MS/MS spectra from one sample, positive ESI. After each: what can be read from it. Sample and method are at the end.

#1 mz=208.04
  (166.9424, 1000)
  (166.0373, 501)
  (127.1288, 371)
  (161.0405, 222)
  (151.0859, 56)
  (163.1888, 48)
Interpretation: Likely inorganic or metal-containing ion. A better scan would help confirm this. RT 1172 s.

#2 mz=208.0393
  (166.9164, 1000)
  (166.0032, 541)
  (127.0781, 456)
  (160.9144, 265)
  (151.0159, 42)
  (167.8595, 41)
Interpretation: Likely inorganic or metal-containing ion. A better scan would help confirm this. RT 1174 s.

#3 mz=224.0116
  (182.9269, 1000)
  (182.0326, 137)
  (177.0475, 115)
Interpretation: Likely inorganic or metal-containing ion. A better scan would help confirm this. RT 1174 s.

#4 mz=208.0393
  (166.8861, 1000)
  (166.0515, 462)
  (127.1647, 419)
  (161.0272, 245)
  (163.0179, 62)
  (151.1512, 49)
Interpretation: Likely inorganic or metal-containing ion. A better scan would help confirm this. RT 1175 s.

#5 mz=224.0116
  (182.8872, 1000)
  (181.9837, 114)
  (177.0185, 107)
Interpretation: Likely inorganic or metal-containing ion. A better scan would help confirm this. RT 1176 s.

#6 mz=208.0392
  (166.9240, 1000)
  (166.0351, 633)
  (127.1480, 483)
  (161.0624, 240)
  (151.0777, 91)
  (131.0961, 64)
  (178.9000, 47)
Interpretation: Likely inorganic or metal-containing ion. A better scan would help confirm this. RT 1176 s.

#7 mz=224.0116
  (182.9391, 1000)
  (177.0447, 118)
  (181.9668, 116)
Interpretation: Likely inorganic or metal-containing ion. A better scan would help confirm this. RT 1177 s.

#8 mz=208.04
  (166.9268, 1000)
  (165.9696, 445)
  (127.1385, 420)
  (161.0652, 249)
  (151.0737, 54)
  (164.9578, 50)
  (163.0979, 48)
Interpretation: Likely inorganic or metal-containing ion. A better scan would help confirm this. RT 1177 s.

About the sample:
Organism: Thalassiosira pseudonana
Mass spectrometer: Thermo Scientific LTQ FT Ultra
Method: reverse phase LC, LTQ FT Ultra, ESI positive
Extract: 90:10 water:acetonitrile
Project: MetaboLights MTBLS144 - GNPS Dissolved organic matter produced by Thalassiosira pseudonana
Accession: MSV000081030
